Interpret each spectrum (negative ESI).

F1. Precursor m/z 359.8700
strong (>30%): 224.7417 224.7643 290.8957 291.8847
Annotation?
Likely inorganic or metal-containing ion. Estimated probability 0.65. RT 3.5 min. Collision energy 40.

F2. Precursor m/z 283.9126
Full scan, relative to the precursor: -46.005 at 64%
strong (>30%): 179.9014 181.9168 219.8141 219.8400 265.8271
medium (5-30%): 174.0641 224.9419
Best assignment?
Likely inorganic or metal-containing ion. Estimated probability 0.80. RT 3.5 min. Collision energy 40.

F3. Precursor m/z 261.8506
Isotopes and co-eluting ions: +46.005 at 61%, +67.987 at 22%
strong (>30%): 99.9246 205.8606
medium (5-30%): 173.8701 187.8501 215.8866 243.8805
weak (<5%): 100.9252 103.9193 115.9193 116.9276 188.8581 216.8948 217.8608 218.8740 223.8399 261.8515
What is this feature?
Likely inorganic or metal-containing ion. Estimated probability 0.80. RT 3.5 min. Collision energy 40.

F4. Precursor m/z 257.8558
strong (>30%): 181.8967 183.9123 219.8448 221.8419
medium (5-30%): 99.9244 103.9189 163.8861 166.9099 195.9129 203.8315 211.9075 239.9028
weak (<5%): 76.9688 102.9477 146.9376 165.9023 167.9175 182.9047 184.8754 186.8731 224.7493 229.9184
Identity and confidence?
Likely inorganic or metal-containing ion. Estimated probability 0.80. The spectrum may be mixed. RT 3.5 min. Collision energy 40.

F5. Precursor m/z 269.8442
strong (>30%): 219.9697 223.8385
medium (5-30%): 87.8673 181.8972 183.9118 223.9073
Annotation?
Likely inorganic or metal-containing ion. Estimated probability 0.80. The spectrum may be mixed. RT 3.5 min. Collision energy 40.

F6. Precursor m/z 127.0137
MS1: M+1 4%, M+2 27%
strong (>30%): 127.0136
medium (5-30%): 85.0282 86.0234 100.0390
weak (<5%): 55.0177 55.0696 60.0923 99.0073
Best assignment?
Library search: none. No formula scored well. RT 3.5 min. Collision energy 40.

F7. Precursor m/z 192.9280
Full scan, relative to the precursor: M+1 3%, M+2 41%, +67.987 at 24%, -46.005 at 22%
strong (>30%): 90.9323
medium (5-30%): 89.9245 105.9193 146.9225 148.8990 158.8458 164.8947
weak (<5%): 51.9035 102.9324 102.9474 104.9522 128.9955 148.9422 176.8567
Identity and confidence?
Likely inorganic or metal-containing ion. Estimated probability 0.80. RT 3.5 min. Collision energy 40.

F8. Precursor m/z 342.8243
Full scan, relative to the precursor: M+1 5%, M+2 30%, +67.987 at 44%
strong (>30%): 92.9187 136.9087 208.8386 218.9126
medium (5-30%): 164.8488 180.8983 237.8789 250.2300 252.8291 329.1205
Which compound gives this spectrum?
Likely inorganic or metal-containing ion. Estimated probability 0.80. RT 3.5 min. Collision energy 40.

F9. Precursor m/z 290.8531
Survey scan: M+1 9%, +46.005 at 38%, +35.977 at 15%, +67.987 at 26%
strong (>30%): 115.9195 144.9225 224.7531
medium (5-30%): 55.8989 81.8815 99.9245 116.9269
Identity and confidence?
Likely inorganic or metal-containing ion. Estimated probability 0.80. RT 3.5 min. Collision energy 40.

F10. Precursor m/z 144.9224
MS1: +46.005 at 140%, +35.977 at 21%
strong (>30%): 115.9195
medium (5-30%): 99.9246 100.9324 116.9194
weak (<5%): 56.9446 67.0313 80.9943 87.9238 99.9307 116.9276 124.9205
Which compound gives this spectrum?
Likely inorganic or metal-containing ion. Estimated probability 0.80. RT 3.5 min. Collision energy 40.

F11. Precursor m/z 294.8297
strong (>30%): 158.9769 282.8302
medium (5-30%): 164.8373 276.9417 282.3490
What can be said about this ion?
Likely inorganic or metal-containing ion. Estimated probability 0.65. The spectrum may be mixed. RT 3.5 min. Collision energy 40.

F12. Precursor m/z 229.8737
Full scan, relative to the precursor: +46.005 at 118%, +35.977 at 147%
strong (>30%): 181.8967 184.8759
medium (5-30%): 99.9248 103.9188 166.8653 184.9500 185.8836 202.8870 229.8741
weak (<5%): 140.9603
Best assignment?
Likely inorganic or metal-containing ion. Estimated probability 0.80. RT 3.5 min. Collision energy 40.

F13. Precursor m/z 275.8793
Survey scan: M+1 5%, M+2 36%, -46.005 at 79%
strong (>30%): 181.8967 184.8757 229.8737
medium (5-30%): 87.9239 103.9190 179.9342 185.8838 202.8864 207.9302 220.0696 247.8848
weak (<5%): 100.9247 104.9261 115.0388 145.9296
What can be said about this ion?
Likely inorganic or metal-containing ion. Estimated probability 0.80. RT 3.5 min. Collision energy 40.

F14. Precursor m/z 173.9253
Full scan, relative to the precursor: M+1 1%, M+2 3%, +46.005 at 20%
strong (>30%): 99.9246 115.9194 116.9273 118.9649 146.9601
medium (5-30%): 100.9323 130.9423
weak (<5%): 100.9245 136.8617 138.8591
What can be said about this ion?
Likely inorganic or metal-containing ion. Estimated probability 0.80. RT 3.5 min. Collision energy 40.

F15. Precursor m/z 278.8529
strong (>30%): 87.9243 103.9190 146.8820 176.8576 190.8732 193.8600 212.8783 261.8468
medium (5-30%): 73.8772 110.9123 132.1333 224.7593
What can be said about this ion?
Likely inorganic or metal-containing ion. Estimated probability 0.80. The spectrum may be mixed. RT 3.5 min. Collision energy 40.

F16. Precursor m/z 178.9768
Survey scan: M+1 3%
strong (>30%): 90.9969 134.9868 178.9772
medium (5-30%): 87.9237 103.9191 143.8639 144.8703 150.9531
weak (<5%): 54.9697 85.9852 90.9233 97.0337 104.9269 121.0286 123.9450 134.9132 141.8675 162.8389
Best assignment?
Likely inorganic or metal-containing ion. Estimated probability 0.80. RT 3.5 min. Collision energy 40.

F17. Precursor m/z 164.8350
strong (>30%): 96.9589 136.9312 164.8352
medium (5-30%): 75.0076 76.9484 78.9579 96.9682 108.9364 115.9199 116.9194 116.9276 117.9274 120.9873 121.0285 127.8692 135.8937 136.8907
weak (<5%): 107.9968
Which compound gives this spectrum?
Likely inorganic or metal-containing ion. Estimated probability 0.80. The spectrum may be mixed. RT 3.5 min. Collision energy 40.

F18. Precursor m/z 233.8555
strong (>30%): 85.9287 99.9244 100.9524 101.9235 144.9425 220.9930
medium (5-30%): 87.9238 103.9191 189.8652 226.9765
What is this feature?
Likely inorganic or metal-containing ion. Estimated probability 0.80. The spectrum may be mixed. RT 3.5 min. Collision energy 40.

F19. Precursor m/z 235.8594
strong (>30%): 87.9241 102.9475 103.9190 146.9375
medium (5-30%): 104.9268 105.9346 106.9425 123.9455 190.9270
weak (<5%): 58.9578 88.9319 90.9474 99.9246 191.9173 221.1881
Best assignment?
Likely inorganic or metal-containing ion. Estimated probability 0.80. The spectrum may be mixed. RT 3.5 min. Collision energy 40.

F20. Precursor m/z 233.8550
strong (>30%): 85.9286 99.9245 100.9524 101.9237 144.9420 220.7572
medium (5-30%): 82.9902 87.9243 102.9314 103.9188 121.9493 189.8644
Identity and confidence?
Likely inorganic or metal-containing ion. Estimated probability 0.80. The spectrum may be mixed. RT 3.5 min. Collision energy 40.

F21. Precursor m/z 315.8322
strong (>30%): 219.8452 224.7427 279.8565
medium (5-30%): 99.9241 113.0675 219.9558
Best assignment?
Likely inorganic or metal-containing ion. Estimated probability 0.80. RT 3.5 min. Collision energy 40.

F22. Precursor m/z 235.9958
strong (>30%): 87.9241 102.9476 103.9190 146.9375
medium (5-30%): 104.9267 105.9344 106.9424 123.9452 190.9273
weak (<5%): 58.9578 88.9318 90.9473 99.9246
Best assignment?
Likely inorganic or metal-containing ion. Estimated probability 0.80. The spectrum may be mixed. RT 3.5 min. Collision energy 40.

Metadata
Species: Edwardsiella tarda
Acquired on: Agilent 6470A
Sample: material: Bacterial cells; time: 5 h; medium: M9 minimal medium; strain: ATCC 15947; treatment: control (no arginine); chromatography: Normal phase; Agilent ZORBAX Eclipse Plus C18 (100 x 2.1 mm, 3.5 µm)
Title: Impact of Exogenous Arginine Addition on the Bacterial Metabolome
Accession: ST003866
